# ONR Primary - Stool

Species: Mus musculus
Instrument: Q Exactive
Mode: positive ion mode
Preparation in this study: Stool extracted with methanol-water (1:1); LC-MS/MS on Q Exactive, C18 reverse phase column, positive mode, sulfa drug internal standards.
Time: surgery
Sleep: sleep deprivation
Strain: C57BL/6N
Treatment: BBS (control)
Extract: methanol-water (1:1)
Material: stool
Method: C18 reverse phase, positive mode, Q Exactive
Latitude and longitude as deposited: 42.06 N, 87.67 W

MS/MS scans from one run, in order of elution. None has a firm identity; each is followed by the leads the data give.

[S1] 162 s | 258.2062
70.065 3 C4H8N+
81.070 2 C6H9+
84.081 5 C5H10N+
86.096 13 C5H12N+
87.044 7 C4H7O2+
95.085 3 C7H11+
222.185 7 C14H24NO+ (2 H2O lost)
240.171 23
240.196 35 C14H26NO2+ (H2O lost)
258.207 100 C14H28NO3+ precursor
-> Ion C14H28NO3+, likely [M+H]+ of C14H27NO3; structure open. Confidence 0.72.
Possible structures for C14H27NO3 [M+H]+ (probability): CC1NC(CCCCCCCC(=O)O)CCC1O 0.13; none of these 0.87

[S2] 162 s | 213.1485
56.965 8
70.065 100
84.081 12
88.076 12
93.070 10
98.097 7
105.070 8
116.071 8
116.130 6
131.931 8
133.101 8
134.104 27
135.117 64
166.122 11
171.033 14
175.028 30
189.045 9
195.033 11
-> Low-mass fragments fit 166.122 C10H16NO+, 135.117 C10H15+, 93.070 C7H9+.

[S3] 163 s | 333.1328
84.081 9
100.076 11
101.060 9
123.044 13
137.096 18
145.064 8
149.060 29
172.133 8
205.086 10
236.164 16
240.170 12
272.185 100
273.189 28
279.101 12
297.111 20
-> Ion C18H21O6+, likely [M+H]+ of C18H20O6; structure open.

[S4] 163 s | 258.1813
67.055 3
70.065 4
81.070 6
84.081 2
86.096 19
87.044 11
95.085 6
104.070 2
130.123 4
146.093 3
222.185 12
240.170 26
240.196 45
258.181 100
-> Neutral losses: H2O to 240.170. Low-mass fragments fit 130.123 C7H16NO+, 95.085 C7H11+, 87.044 C4H7O2+, 86.096 C5H12N+, 81.070 C6H9+, 70.065 C4H8N+, 67.055 C5H7+. Possible markers: 86.096 (leucine or isoleucine immonium).

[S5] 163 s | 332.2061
84.081 8 C5H10N+
100.076 8 C5H10NO+
101.060 10 C5H9O2+
112.075 4 C6H10NO+
130.086 5 C6H12NO2+
137.096 17 C9H13O+
149.060 5 C9H9O2+
172.133 5 C9H18NO2+
236.164 13 C14H22NO2+ (C2H8O4 lost)
240.170 7
272.185 100 C14H26NO4+ (C2H4O2 lost)
273.188 6
332.206 84 C16H30NO6+ precursor
-> Ion C16H30NO6+, likely [M+H]+ of C16H29NO6; structure open. Confidence 0.77.

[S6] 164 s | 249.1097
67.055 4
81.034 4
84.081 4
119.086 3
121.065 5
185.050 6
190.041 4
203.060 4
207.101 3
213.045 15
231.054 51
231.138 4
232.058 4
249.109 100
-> The ion is C12H18NaO4+. This ion alone may not settle the call.

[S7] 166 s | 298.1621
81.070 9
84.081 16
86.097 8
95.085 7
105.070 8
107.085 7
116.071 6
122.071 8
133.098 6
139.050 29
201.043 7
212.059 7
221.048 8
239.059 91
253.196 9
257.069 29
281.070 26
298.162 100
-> Best ion formula, uncertain: C13H25NNaO5+. This ion alone may not settle the call.

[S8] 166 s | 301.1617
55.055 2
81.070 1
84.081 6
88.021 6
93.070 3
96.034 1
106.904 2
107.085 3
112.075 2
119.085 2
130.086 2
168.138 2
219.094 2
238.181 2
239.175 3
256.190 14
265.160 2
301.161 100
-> Low-mass fragments fit 168.138 C10H18NO+, 119.085 C9H11+, 112.075 C6H10NO+, 107.085 C8H11+, 93.070 C7H9+, 84.081 C5H10N+, 81.070 C6H9+, 55.055 C4H7+. Possible markers: 84.081 (lysine or pipecolate immonium).

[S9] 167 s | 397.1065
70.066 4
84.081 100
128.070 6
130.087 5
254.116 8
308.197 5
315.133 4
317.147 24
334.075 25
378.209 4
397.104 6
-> Ranked ion formulas (unconfirmed): C17H21N2O7S+, score 0.42. Low-mass fragments fit 128.070 C6H10NO2+, 84.081 C5H10N+. Possible markers: 84.081 (lysine or pipecolate immonium).

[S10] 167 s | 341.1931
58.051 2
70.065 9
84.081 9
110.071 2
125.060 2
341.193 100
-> Ranked ion formulas (unconfirmed): C14H25N6O4+, score 0.30. Low-mass fragments fit 125.060 C7H9O2+, 110.071 C5H8N3+, 84.081 C5H10N+, 70.065 C4H8N+. Possible markers: 110.071 (histidine immonium), 84.081 (lysine or pipecolate immonium), 70.065 (proline immonium).

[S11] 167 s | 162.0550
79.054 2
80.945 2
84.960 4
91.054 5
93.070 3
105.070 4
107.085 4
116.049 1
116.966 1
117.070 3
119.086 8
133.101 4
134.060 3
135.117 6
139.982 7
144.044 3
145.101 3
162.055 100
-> Best ion formula, uncertain: C9H8NO2+.

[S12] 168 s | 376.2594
70.065 5 C4H8N+
72.081 11 C4H10N+
79.054 5 C6H7+
84.081 5 C5H10N+
86.060 12 C4H8NO+
93.070 25 C7H9+
98.060 57 C5H8NO+
121.101 93 C9H13+
124.076 39 C7H10NO+
150.091 39 C9H12NO+
206.154 100 C13H20NO+
207.158 5
209.129 6 C11H17N2O2+
235.145 12 C13H19N2O2+
291.206 14 C17H27N2O2+ (C4H7NO lost)
331.212 19
376.259 16 C21H34N3O3+ precursor
-> Best ion formula, uncertain: C21H34N3O3+. This ion alone may not settle the call. Confidence 0.78.

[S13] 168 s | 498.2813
70.065 3 C4H8N+
76.933 3
84.081 4 C5H10N+
86.097 4 C5H12N+
95.060 3 C5H7N2+
110.071 32 C5H8N3+
112.087 3 C5H10N3+
125.096 3 C8H13O+
150.953 3
156.077 15 C6H10N3O2+
452.276 19 C23H38N3O6+ (CH2O2 lost)
498.281 100 C24H40N3O8+ precursor
-> Best ion formula, uncertain: C24H40N3O8+. Likely class: Carboxylic acids and derivatives. This scan alone may not settle the call. Confidence 0.76.

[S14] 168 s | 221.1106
81.070 3 C6H9+
84.081 2 C5H10N+
90.037 12 C3H8NS+
91.054 2 C7H7+
93.070 6 C7H9+
105.070 2 C8H9+
107.086 2 C8H11+
119.086 2 C9H11+
123.080 2
133.101 3 C10H13+ (C2H4N2S lost)
161.096 2
161.133 9 C12H17+ (N2S lost)
162.055 12
174.136 2
175.028 3
175.112 2
203.143 2
221.111 100 C12H17N2S+ precursor
-> The ion is C12H17N2S+. Likely class: Benzene and substituted derivatives. Confidence 0.97.

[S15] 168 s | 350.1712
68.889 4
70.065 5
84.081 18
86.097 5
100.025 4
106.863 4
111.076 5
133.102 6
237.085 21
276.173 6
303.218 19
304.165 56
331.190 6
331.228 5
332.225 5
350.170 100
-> Neutral losses: CH2O2 to 304.165. Low-mass fragments fit 133.102 C10H13+, 86.097 C5H12N+, 84.081 C5H10N+, 70.065 C4H8N+. Possible markers: 84.081 (lysine or pipecolate immonium).

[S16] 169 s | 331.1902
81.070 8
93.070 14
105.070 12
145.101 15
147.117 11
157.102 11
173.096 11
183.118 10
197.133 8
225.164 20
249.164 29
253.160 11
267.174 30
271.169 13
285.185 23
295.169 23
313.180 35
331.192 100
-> Neutral losses: H2O to 313.180, 2 H2O to 295.169, CH2O2 to 285.185, CH2O2 + H2O to 267.174. Low-mass fragments fit 147.117 C11H15+, 145.101 C11H13+, 105.070 C8H9+, 93.070 C7H9+, 81.070 C6H9+.

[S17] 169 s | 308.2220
55.055 4 C4H7+
72.081 3 C4H10N+
81.070 3 C6H9+
83.049 3 C5H7O+
84.081 4 C5H10N+
86.096 3 C5H12N+
87.044 9 C4H7O2+
95.086 3 C7H11+
101.060 9 C5H9O2+
121.065 3 C8H9O+
121.101 3 C9H13+
137.061 3
204.139 10 C13H18NO+
209.129 12
222.150 9
264.197 5 C16H26NO2+ (C2H4O lost)
290.181 3
308.222 100 C18H30NO3+ precursor
-> The ion is C18H30NO3+. Confidence 0.99.
Possible structures for C18H31NO4 [M+H-H2O]+ (probability): Bisoprolol, CC(C)NCC(O)COc1ccc(COCCOC(C)C)cc1 0.24; none of these 0.76

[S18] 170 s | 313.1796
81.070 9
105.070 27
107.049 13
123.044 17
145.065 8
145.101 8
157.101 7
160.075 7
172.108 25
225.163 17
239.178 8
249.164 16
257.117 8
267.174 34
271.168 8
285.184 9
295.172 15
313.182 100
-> Neutral losses: CO to 285.184, CH2O2 to 267.174, CH2O2 + H2O to 249.164, C2H2O3 to 239.178. Low-mass fragments fit 157.101 C12H13+, 145.101 C11H13+, 123.044 C7H7O2+, 107.049 C7H7O+, 105.070 C8H9+, 81.070 C6H9+.

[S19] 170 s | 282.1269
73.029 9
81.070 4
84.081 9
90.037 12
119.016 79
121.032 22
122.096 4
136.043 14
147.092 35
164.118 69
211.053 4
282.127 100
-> Ranked ion formulas (unconfirmed): C13H20N3O2S+, score 0.54. Top candidate: [M+H]+ of C13H19N3O2S. Assuming C13H20N3O2S+: main product ions: 211.053 C9H11N2O2S+, 164.118 C9H14N3+, 147.092 C9H11N2+, 136.043 C4H10NO2S+, 122.096 C8H12N+, 121.032 C4H9O2S+, 119.016 C4H7O2S+, 90.037 C3H8NS+, 84.081 C5H10N+, 81.070 C6H9+, 73.029 C3H5O2+.

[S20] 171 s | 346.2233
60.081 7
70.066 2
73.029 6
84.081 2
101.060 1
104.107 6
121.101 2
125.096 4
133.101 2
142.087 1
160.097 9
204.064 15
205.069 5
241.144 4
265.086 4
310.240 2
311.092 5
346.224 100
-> Low-mass fragments fit 160.097 C7H14NO3+, 133.101 C10H13+, 125.096 C8H13O+, 121.101 C9H13+, 104.107 C5H14NO+, 101.060 C5H9O2+, 84.081 C5H10N+, 73.029 C3H5O2+, 70.066 C4H8N+, 60.081 C3H10N+. Possible markers: 104.107 (choline).

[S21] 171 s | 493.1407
70.065 5 C4H8N+
84.081 12 C5H10N+
88.022 11 C3H6NS+
99.055 7 C4H7N2O+
107.049 39 C7H7O+
132.048 8 C5H10NOS+
142.087 12 C7H12NO2+
150.043 5
159.059 24 C6H11N2OS+
175.054 6
184.097 24 C9H14NO3+
261.127 36
359.304 6
395.164 100 C19H27N2O5S+ (H3PO4 lost)
-> Ion C19H30N2O9PS+, likely [M+H]+ of C19H29N2O9PS; structure open. Likely class: Carboxylic acids and derivatives. Confidence 0.88.
Possible structures for C19H29N2O9PS [M+H]+ (probability): CC(C)(COP(=O)(O)O)C(O)C(=O)NCCC(=O)NCCSC(=O)Cc1ccc(O)cc1 (in silico) 0.19; none of these 0.81

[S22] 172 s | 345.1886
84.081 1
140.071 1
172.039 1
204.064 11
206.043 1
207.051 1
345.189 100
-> Low-mass fragments fit 140.071 C7H10NO2+, 84.081 C5H10N+.

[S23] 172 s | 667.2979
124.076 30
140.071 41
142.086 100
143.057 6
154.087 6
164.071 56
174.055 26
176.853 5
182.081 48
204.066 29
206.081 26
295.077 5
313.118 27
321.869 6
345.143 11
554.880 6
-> Low-mass fragments fit 154.087 C8H12NO2+, 142.086 C7H12NO2+, 140.071 C7H10NO2+, 124.076 C7H10NO+.

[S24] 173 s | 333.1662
70.065 5 C4H8N+
81.070 7 C6H9+
84.081 9 C5H10N+
99.080 4 C6H11O+
105.070 5 C8H9+
136.062 5 C5H6N5+
142.086 6 C7H12NO2+
149.096 6 C10H13O+
157.101 5
164.070 9 C9H10NO2+
182.082 6 C9H12NO3+
245.093 7
259.118 42 C13H15N4O2+ (C2H6N2O lost)
291.144 100 C14H19N4O3+ (CH2N2 lost)
292.150 4
302.125 58 C14H16N5O3+ (CH5N lost)
315.196 17
333.168 67 C15H21N6O3+ precursor
-> Best ion formula, uncertain: C15H21N6O3+. This scan alone may not settle the call. Confidence 0.69.

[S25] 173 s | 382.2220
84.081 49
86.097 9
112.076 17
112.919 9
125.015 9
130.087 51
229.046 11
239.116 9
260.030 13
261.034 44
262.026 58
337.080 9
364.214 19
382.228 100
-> Low-mass fragments fit 130.087 C6H12NO2+, 112.076 C6H10NO+, 86.097 C5H12N+, 84.081 C5H10N+. Possible markers: 84.081 (lysine or pipecolate immonium).
